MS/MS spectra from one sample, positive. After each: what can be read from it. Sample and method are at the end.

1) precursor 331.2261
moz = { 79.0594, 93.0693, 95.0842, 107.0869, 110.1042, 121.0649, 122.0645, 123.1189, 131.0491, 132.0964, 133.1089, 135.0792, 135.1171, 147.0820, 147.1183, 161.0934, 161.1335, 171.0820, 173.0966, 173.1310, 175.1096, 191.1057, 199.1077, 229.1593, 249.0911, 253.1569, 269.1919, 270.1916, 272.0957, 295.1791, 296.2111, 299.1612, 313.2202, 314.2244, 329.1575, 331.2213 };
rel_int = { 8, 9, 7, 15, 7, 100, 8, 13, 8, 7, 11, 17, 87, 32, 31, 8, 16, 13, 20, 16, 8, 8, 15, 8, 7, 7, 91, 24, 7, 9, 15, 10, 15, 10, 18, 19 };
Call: The ion is C21H31O3+. A better scan would help confirm this. RT = 253 s

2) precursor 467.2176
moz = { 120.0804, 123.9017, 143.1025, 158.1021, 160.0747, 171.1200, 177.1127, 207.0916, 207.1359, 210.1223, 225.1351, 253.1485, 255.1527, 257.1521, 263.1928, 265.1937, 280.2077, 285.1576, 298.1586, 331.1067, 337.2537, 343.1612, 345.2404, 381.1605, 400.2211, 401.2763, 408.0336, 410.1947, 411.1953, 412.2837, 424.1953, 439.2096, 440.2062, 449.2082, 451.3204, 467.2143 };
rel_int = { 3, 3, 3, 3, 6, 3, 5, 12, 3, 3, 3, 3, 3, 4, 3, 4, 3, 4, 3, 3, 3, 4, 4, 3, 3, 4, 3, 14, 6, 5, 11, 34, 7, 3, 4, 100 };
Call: Tentative composition C26H31N2O6+. A better scan would help confirm this. RT = 254 s

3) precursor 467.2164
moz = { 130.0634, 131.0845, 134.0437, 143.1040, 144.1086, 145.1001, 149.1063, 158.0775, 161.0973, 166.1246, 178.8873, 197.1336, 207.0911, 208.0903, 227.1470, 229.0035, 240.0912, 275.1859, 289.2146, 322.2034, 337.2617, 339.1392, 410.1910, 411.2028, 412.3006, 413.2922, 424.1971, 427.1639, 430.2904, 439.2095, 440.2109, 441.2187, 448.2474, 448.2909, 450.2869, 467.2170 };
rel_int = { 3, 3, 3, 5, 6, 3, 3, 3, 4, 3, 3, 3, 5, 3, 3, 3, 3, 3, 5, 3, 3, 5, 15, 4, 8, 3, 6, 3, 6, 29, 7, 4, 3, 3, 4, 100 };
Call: Tentative composition C25H28N6NaO2+. RT = 255 s

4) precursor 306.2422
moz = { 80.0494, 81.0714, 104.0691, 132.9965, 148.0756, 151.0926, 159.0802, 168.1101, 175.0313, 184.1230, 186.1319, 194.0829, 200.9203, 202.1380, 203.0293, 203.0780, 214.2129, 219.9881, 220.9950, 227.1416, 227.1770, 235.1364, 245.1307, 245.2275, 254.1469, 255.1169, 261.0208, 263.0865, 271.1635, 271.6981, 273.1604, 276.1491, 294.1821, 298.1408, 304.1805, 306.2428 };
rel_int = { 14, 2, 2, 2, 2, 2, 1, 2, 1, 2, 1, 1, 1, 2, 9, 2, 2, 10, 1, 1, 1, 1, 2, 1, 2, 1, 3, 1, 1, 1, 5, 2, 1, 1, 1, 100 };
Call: Tentative composition C19H32NO2+. RT = 255 s

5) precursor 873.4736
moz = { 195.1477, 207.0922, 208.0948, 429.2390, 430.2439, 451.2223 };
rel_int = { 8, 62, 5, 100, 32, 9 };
annotation = ["", "", "", "C27H34NaO3+", "", "C29H32NaO3+"]
Call: Tentative composition C49H70NaO12+. This ion alone may not settle the call. RT = 256 s

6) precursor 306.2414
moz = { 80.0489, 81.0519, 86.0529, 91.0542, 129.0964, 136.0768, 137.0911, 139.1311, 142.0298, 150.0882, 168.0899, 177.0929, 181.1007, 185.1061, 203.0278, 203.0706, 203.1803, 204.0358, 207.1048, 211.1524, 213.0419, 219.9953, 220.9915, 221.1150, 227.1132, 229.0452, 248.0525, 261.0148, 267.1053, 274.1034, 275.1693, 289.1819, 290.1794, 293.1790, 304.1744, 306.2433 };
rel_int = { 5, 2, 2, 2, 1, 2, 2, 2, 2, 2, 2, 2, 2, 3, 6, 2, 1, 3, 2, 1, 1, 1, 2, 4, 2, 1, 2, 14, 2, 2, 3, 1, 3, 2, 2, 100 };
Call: Tentative composition C19H32NO2+. A better scan would help confirm this. RT = 257 s

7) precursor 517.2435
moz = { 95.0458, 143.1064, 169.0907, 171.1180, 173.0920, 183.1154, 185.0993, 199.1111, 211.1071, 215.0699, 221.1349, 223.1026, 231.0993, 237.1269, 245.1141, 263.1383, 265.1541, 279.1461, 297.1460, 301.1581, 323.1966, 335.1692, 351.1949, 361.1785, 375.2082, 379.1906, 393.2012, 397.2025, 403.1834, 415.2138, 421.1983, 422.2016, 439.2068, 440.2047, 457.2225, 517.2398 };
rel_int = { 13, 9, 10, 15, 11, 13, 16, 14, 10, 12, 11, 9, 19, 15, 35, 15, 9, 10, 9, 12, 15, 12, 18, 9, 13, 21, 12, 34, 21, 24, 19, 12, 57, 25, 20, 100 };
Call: The ion is C28H37O9+. A better scan would help confirm this. RT = 257 s

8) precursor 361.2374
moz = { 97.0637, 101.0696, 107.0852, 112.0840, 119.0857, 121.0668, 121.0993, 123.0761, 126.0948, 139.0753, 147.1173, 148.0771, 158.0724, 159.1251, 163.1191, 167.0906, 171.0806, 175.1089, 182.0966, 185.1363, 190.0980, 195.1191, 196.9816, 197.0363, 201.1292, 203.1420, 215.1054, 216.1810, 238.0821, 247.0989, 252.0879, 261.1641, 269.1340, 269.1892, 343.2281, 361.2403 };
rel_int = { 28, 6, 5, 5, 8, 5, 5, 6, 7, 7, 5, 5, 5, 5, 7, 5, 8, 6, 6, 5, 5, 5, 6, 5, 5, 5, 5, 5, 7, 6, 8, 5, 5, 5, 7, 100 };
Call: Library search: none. No formula scored well. Small ions: 119.0857 C9H11+, 107.0852 C8H11+. RT = 257 s

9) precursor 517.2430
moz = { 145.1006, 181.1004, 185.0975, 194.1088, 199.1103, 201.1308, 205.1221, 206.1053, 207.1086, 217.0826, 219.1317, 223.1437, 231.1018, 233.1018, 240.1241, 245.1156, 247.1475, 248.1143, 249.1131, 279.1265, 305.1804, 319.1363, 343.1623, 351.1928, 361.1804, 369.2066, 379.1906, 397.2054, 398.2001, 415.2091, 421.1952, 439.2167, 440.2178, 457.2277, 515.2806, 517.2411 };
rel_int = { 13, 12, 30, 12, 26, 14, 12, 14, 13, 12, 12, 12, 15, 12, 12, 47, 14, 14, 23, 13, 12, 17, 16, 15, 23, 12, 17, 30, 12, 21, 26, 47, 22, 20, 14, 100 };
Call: The ion is C28H37O9+. A better scan would help confirm this. RT = 258 s

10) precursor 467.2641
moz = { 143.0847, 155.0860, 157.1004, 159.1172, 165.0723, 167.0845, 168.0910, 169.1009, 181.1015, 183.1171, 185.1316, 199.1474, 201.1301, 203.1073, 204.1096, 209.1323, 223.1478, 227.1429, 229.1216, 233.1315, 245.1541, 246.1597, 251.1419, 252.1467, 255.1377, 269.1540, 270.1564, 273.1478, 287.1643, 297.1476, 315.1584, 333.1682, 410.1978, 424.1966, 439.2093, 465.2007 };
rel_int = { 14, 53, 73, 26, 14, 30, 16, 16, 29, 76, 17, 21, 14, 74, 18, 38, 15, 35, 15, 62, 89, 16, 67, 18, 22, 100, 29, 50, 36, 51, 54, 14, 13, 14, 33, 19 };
annotation = ["C11H11+", "C12H11+", "C12H13+", "C12H15+", "", "C13H11+", "", "C13H13+", "C14H13+", "C14H15+", "C14H17+", "C15H19+", "", "", "", "C16H17+", "C17H19+", "C16H19O+", "C15H17O2+", "C18H17+", "C16H21O2+", "", "C18H19O+", "", "C17H19O2+", "", "", "C17H21O3+", "C18H23O3+", "", "", "C19H25O5+", "", "", "", ""]
Call: C25H39O8+; most likely C25H38O8 as [M+H]+. No structure assigned. RT = 258 s

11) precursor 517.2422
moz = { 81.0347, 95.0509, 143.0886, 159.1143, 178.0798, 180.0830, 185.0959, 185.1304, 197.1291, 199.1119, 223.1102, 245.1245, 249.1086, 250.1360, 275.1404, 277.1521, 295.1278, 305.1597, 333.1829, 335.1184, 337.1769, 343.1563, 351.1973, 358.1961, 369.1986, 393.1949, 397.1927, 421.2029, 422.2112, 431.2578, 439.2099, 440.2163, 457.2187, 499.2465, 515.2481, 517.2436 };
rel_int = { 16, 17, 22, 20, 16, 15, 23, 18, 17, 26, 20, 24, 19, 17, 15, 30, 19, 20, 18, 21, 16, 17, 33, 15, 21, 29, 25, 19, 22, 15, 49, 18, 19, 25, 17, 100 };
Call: Tentative composition C28H37O9+. A better scan would help confirm this. RT = 259 s

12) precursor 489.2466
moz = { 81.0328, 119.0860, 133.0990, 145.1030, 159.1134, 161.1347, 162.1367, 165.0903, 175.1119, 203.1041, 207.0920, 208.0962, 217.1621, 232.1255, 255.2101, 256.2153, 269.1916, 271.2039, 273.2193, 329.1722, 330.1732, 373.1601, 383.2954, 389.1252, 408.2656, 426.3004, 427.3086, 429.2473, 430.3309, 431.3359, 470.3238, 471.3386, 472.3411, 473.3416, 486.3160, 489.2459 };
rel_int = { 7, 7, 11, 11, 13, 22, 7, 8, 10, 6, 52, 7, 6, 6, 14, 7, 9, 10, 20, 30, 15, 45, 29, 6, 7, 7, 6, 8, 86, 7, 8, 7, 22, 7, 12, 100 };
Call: Tentative composition C25H38NaO8+. A better scan would help confirm this. Much of the strong signal is not assigned to this ion. RT = 259 s

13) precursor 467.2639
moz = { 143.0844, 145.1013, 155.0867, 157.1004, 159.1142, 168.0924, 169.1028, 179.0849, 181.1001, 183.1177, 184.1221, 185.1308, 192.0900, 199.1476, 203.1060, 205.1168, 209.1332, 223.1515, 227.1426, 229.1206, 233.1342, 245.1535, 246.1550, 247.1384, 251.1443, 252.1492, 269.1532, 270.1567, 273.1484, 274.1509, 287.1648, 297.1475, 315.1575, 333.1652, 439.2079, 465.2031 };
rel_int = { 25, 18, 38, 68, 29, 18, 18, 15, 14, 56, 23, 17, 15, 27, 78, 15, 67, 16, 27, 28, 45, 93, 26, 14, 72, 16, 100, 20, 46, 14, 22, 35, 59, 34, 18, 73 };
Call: Tentative composition C25H39O8+. This ion alone may not settle the call. RT = 260 s

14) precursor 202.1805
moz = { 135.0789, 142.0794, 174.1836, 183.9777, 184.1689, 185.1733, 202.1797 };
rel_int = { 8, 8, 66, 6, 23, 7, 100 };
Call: The ion is C11H24NO2+. A better scan would help confirm this. RT = 262 s

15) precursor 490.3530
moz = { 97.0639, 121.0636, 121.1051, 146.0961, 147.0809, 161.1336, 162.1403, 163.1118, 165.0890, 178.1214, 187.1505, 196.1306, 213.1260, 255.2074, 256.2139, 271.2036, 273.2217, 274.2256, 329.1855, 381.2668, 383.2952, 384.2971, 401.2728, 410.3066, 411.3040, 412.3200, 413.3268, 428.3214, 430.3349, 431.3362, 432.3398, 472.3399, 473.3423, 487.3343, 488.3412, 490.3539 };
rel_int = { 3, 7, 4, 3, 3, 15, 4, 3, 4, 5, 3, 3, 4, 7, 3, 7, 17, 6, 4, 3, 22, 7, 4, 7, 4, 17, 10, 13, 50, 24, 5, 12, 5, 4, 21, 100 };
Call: Tentative composition C29H48NO5+. A better scan would help confirm this. RT = 262 s

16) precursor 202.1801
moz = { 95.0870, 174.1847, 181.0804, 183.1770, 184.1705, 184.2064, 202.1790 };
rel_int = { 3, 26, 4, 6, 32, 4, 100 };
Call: The ion is C11H24NO2+. A better scan would help confirm this. RT = 263 s

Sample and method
Species: Homo sapiens
MS platform: maXis
Study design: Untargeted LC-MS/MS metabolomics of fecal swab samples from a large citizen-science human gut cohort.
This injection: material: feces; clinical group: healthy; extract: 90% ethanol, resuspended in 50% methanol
Project: AmericanGut3K dataset
Tags: Fecal
